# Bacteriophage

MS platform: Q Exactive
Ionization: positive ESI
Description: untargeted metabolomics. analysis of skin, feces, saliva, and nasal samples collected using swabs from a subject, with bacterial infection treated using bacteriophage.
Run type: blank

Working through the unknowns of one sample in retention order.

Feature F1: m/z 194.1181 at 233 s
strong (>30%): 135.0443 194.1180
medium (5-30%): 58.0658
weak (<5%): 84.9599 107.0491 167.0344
Likely formula C11H16NO2 ([M]+, ion C11H16NO2+). (p = 0.88).
Structure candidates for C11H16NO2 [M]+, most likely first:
0.52 (4-carboxyphenyl)methyl-trimethylazanium, C[N+](C)(C)Cc1ccc(C(=O)O)cc1
0.06 (3-carboxyphenyl)methyl-trimethylazanium, C[N+](C)(C)Cc1cccc(C(=O)O)c1
0.42 something else
Peak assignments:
194.1180 = precursor
135.0443 = C8H7O2+
107.0491 = C7H7O+
58.0658 = C3H8N+

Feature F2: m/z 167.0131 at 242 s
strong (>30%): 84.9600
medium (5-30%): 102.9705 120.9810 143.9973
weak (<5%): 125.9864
Reads as inorganic or metal-containing ion. (p = 0.80)

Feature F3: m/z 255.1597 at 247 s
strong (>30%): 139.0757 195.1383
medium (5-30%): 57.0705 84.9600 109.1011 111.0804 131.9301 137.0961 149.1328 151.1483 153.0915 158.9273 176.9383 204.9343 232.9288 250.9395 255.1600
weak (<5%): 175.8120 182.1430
Likely formula C14H22O4 ([M+H]+, ion C14H23O4+). (p = 0.89).
Peak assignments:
255.1600 = precursor
195.1383 = C12H19O2+
153.0915 = C9H13O2+
151.1483 = C11H19+
149.1328 = C11H17+
139.0757 = C8H11O2+
137.0961 = C9H13O+
111.0804 = C7H11O+
109.1011 = C8H13+
57.0705 = C4H9+

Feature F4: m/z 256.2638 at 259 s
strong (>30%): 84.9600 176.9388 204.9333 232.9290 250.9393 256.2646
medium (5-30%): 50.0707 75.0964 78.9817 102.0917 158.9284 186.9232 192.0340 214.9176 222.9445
Composition C16H34NO+; not identified further. Some main peaks are unassigned, so the spectrum may be mixed.

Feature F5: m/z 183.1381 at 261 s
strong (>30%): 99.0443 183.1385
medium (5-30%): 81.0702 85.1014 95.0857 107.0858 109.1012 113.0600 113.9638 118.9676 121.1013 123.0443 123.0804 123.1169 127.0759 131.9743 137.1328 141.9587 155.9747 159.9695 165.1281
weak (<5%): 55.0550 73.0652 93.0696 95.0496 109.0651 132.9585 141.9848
Likely formula C11H18O2 ([M+H]+, ion C11H19O2+). (p = 0.88).
Peak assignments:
183.1385 = precursor
165.1281 = C11H17O+
137.1328 = C10H17+
127.0759 = C7H11O2+
123.1169 = C9H15+
123.0804 = C8H11O+
121.1013 = C9H13+
113.0600 = C6H9O2+
109.1012 = C8H13+
109.0651 = C7H9O+
107.0858 = C8H11+
99.0443 = C5H7O2+
95.0857 = C7H11+
95.0496 = C6H7O+
93.0696 = C7H9+
85.1014 = C6H13+
81.0702 = C6H9+
73.0652 = C4H9O+
55.0550 = C4H7+

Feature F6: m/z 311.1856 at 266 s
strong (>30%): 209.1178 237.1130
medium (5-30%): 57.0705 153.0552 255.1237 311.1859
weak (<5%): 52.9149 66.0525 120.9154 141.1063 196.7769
Likely formula C17H26O5 ([M+H]+, ion C17H27O5+). (p = 0.82).
Peak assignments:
311.1859 = precursor
255.1237 = C13H19O5+
237.1130 = C13H17O4+
209.1178 = C12H17O3+
153.0552 = C8H9O3+
57.0705 = C4H9+

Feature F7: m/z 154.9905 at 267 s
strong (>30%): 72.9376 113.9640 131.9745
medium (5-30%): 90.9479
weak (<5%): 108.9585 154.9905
Reads as inorganic or metal-containing ion. (p = 0.80)

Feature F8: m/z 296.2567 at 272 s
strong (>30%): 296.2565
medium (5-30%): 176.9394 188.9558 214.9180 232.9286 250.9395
Reads as inorganic or metal-containing ion. A better scan would help confirm this. (p = 0.78)

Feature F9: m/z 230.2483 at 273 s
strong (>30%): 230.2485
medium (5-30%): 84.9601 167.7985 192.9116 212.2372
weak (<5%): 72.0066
Best ion formula, uncertain: C14H32NO+.

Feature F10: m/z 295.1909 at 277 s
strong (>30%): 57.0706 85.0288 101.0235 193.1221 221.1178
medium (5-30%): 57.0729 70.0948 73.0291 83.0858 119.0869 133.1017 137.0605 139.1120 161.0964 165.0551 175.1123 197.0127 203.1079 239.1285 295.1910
Likely formula C17H26O4 ([M+H]+, ion C17H27O4+). (p = 0.88).
Peak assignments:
295.1910 = precursor
239.1285 = C13H19O4+
221.1178 = C13H17O3+
193.1221 = C12H17O2+
175.1123 = C12H15O+
165.0551 = C9H9O3+
161.0964 = C11H13O+
139.1120 = C9H15O+
137.0605 = C8H9O2+
133.1017 = C10H13+
101.0235 = C4H5O3+
85.0288 = C4H5O2+
83.0858 = C6H11+
73.0291 = C3H5O2+
57.0706 = C4H9+

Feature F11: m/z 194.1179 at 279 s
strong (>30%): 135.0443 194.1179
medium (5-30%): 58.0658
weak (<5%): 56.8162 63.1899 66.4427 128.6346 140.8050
Likely formula C11H16NO2 ([M]+, ion C11H16NO2+). (p = 0.88).
Structure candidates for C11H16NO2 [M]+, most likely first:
0.52 (4-carboxyphenyl)methyl-trimethylazanium, C[N+](C)(C)Cc1ccc(C(=O)O)cc1
0.06 (3-carboxyphenyl)methyl-trimethylazanium, C[N+](C)(C)Cc1cccc(C(=O)O)c1
0.42 something else
Peak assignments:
194.1179 = precursor
135.0443 = C8H7O2+
58.0658 = C3H8N+

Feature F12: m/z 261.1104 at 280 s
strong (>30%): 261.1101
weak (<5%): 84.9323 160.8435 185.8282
Best ion formula, uncertain: C13H18NaO4+. A better scan would help confirm this.

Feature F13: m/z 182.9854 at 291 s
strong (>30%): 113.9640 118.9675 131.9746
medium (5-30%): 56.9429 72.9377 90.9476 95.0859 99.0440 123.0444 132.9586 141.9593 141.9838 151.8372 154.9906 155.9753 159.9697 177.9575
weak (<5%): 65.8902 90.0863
Reads as inorganic or metal-containing ion. (p = 0.80)

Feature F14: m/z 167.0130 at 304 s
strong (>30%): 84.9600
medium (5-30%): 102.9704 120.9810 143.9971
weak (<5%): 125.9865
Reads as inorganic or metal-containing ion. (p = 0.80)

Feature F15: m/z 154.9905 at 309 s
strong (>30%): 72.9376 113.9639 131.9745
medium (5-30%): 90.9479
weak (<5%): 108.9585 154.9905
Reads as inorganic or metal-containing ion. (p = 0.80)

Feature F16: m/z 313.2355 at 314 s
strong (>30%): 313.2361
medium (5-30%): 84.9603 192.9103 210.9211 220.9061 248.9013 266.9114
Composition C16H34NaO4+; not identified further. This ion alone may not settle the call.

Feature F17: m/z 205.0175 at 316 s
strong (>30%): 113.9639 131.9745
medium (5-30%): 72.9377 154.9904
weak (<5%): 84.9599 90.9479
Reads as inorganic or metal-containing ion. (p = 0.80)

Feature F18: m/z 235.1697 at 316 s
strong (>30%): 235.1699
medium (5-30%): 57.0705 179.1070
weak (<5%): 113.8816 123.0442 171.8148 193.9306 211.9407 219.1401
Likely 3,5-Ditert-butyl-4-hydroxybenzaldehyde, CC(C)(C)c1cc(C=O)cc(C(C)(C)C)c1O (C15H22O2, [M+H]+). (p = 0.88).
Structure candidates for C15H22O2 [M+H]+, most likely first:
0.88 3,5-Ditert-butyl-4-hydroxybenzaldehyde, CC(C)(C)c1cc(C=O)cc(C(C)(C)C)c1O
0.06 3,5-Di-tert-butylsalicylaldehyde, CC(C)(C)c1cc(C=O)c(O)c(C(C)(C)C)c1
0.06 something else
Peak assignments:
235.1699 = precursor
179.1070 = C11H15O2+ (piece *c1cc(C=O)cc(C(C)(C)C)c1O)
123.0442 = C7H7O2+
57.0705 = C4H9+ (piece *C(C)(C)C)

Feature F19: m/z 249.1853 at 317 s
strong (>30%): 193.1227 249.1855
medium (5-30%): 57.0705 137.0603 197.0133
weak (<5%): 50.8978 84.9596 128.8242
Likely 3',5'-Bis(tert-butyl)-4'-hydroxyacetophenone, CC(=O)c1cc(C(C)(C)C)c(O)c(C(C)(C)C)c1 (C16H24O2, [M+H]+). (p = 0.75).
Structure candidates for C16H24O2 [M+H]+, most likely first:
0.75 3',5'-Bis(tert-butyl)-4'-hydroxyacetophenone, CC(=O)c1cc(C(C)(C)C)c(O)c(C(C)(C)C)c1
0.03 1-(3,5-ditert-butyl-2-hydroxyphenyl)ethanone, CC(=O)c1cc(C(C)(C)C)cc(C(C)(C)C)c1O
0.03 7-tert-butyl-2,2,8-trimethyl-3,4-dihydrochromen-6-ol, Cc1c2c(cc(O)c1C(C)(C)C)CCC(C)(C)O2
0.19 something else
Peak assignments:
249.1855 = precursor
193.1227 = C12H17O2+ (piece *c1cc(C(C)=O)cc(C(C)(C)C)c1O)
137.0603 = C8H9O2+
57.0705 = C4H9+ (piece *C(C)(C)C)
